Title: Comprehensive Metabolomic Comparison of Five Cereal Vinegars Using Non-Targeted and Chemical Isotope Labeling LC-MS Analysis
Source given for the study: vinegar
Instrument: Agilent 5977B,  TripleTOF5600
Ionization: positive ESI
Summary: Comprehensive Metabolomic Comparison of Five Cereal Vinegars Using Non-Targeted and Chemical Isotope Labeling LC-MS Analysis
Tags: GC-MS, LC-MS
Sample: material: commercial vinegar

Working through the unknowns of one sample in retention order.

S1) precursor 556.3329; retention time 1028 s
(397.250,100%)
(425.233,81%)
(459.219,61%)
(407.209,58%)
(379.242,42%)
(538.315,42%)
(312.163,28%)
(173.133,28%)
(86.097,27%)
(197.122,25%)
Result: Low-mass fragments fit 173.133 C13H17+, 86.097 C5H12N+.

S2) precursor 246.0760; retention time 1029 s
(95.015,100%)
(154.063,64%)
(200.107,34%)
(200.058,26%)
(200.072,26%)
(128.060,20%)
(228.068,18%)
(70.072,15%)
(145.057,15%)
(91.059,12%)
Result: Tentative composition C13H12NO4+. Much of the strong signal is not assigned to this ion.

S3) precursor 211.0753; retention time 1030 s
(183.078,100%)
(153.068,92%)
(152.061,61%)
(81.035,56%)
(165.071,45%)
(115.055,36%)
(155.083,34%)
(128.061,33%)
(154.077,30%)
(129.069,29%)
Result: Composition C14H11O2+; not identified further.
Assigned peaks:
- 165.071 C13H9+ (loss of CH2O2)
- 154.077 C12H10+•
- 152.061 C12H8+•
- 129.069 C10H9+ (loss of C4H2O2)
- 115.055 C9H7+ (loss of C5H4O2)
- 81.035 C5H5O+

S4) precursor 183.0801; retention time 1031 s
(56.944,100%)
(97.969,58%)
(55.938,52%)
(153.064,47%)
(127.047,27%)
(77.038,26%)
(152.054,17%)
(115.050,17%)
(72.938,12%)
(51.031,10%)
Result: Composition C13H11O+; not identified further. Possibly formed in the source. Much of the strong signal is not assigned to this ion.

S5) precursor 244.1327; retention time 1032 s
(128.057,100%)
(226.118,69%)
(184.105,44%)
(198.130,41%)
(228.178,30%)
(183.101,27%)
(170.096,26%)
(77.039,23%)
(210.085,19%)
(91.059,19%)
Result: Tentative composition C15H18NO2+. Much of the strong signal is not assigned to this ion.

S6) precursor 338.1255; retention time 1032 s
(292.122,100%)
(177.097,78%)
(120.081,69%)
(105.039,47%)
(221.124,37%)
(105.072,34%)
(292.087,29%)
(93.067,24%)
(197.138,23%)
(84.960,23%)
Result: Neutral losses: CH2O2 to 292.122. Low-mass fragments fit 120.081 C8H10N+.

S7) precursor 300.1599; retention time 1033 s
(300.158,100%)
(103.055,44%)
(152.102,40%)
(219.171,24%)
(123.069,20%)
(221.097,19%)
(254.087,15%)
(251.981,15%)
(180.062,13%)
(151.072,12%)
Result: Low-mass fragments fit 103.055 C8H7+.

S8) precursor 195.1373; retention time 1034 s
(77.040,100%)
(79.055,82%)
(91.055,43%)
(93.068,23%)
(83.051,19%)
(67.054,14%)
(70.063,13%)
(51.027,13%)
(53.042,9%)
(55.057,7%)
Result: Low-mass fragments fit 91.055 C7H7+, 79.055 C6H7+, 77.040 C6H5+, 67.054 C5H7+.

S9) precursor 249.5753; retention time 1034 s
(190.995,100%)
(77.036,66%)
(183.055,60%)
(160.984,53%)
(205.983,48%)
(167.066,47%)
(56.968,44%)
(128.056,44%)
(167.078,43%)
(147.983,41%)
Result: No confident match or formula.

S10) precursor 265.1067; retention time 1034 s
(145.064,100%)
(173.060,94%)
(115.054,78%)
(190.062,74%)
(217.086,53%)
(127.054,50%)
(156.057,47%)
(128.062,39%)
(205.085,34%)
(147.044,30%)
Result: Ion C14H17O5+, likely [M+H]+ of C14H16O5; structure open.
Assigned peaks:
- 217.086 C13H13O3+ (loss of CH4O2)
- 190.062 C11H10O3+•
- 173.060 C11H9O2+ (loss of C3H8O3)
- 156.057 C11H8O+•
- 147.044 C9H7O2+
- 128.062 C10H8+•
- 127.054 C10H7+
- 115.054 C9H7+

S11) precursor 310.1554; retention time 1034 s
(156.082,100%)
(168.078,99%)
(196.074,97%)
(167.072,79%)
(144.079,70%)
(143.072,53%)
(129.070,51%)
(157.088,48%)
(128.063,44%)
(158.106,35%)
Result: Low-mass fragments fit 129.070 C10H9+.

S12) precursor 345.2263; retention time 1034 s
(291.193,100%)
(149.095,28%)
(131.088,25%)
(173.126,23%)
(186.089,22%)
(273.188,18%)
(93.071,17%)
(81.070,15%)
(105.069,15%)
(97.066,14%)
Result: Low-mass fragments fit 81.070 C6H9+.

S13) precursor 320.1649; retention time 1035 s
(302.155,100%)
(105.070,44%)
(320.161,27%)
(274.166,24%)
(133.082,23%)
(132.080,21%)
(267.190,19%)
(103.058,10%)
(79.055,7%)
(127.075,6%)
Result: Neutral losses: H2O to 302.155. Low-mass fragments fit 105.070 C8H9+, 79.055 C6H7+. Tentative formulas, best first: C16H27NNaO2S+ (score 0.09, explains 69%).

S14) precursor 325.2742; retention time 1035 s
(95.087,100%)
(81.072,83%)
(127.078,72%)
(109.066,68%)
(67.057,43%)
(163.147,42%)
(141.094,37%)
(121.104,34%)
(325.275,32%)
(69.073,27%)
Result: Tentative composition C20H37O3+. Much of the strong signal is not assigned to this ion.

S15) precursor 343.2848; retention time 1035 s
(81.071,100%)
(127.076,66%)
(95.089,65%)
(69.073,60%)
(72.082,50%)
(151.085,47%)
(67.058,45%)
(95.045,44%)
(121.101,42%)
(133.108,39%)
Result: Tentative composition C20H39O4+. Much of the strong signal is not assigned to this ion.

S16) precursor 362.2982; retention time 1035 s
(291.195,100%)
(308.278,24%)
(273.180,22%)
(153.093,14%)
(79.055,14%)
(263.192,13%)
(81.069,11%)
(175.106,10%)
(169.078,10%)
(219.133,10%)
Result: Low-mass fragments fit 79.055 C6H7+.

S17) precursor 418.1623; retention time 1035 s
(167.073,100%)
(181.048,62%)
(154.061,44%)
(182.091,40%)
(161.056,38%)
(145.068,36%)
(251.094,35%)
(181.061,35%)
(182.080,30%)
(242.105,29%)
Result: Low-mass fragments fit 154.061 C6H8N3O2+.

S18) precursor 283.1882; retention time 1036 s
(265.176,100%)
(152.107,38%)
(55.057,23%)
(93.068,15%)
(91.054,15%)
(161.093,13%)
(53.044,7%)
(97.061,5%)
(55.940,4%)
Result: Not annotated.

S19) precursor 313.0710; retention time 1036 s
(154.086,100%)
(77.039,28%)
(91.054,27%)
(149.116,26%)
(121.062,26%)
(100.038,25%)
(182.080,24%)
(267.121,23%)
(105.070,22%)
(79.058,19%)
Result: Low-mass fragments fit 105.070 C8H9+, 91.054 C7H7+, 77.039 C6H5+.

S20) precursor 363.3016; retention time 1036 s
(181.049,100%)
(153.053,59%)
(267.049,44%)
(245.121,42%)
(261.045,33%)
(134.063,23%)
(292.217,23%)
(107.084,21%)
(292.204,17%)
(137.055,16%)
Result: No annotation.

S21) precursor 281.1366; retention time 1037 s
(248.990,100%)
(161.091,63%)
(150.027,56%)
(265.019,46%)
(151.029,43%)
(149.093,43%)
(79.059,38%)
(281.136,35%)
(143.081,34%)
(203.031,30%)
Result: Low-mass fragments fit 161.091 C6H13N2O3+.

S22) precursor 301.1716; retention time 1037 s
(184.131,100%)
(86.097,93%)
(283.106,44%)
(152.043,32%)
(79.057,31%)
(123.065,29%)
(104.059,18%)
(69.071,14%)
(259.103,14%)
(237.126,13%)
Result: Low-mass fragments fit 86.097 C5H12N+, 69.071 C5H9+.

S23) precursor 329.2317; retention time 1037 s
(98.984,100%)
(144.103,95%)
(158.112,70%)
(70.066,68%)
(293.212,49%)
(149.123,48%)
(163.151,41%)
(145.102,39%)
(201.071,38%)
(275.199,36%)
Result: Neutral losses: 2 H2O to 293.212. Low-mass fragments fit 145.102 C11H13+, 70.066 C4H8N+.

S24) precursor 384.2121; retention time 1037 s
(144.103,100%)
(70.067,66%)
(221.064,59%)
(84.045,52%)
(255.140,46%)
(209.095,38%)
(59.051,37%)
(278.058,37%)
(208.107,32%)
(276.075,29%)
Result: Low-mass fragments fit 84.045 C4H6NO+.

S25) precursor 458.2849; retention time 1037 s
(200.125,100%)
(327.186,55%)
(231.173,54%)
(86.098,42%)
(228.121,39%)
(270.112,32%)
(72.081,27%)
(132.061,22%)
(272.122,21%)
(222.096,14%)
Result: Low-mass fragments fit 86.098 C5H12N+, 72.081 C4H10N+.

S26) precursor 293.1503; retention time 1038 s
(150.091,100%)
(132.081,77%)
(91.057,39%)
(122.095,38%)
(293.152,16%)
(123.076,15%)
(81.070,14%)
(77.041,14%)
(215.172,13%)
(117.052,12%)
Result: Low-mass fragments fit 132.081 C9H10N+, 81.070 C6H9+.

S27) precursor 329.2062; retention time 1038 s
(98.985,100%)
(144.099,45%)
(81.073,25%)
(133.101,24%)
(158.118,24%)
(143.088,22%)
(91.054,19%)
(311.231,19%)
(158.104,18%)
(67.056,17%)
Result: Low-mass fragments fit 133.101 C10H13+, 91.054 C7H7+.

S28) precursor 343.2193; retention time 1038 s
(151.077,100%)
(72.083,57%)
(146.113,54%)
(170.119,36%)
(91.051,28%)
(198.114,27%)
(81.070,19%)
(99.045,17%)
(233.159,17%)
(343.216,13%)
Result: Low-mass fragments fit 81.070 C6H9+.

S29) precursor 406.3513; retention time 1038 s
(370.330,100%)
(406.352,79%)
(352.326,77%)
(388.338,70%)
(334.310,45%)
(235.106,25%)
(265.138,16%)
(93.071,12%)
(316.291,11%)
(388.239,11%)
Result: Tentative composition C22H48NO5+. A better scan would help confirm this.

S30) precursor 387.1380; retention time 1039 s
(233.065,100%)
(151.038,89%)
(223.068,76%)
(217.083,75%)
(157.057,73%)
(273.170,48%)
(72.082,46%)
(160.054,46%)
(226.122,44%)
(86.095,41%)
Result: No annotation.

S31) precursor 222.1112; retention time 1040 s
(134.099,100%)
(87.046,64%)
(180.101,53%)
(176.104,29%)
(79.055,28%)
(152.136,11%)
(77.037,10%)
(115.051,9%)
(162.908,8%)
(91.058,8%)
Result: Tentative composition C12H16NO3+. Much of the strong signal is not assigned to this ion.

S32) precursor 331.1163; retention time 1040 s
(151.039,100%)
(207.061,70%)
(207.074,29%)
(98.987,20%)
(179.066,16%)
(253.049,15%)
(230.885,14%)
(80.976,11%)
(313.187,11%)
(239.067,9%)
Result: Tentative composition C18H19O6+.

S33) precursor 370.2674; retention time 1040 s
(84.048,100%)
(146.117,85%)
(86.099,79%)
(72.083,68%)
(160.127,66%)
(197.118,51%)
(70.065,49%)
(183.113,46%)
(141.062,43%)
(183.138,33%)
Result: Tentative composition C19H36N3O4+. A better scan would help confirm this.

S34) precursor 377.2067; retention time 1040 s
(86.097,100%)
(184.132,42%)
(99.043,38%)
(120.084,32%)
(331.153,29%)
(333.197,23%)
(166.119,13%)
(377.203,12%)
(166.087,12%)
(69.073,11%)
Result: Ion C20H29N2O5+, likely [M+H]+ of C20H28N2O5; structure open.
Candidates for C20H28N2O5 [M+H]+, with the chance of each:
- CC(=O)CCC(=O)NC(CC(C)C)C(=O)NC(Cc1ccccc1)C(=O)O (18%)
- none of these (82%)
Assigned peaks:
- 333.197 C19H27NO4+•
- 331.153 C19H23O5+ (loss of CH6N2)
- 184.132 C10H18NO2+
- 166.087 C9H12NO2+
- 99.043 C5H7O2+
- 86.097 C5H12N+
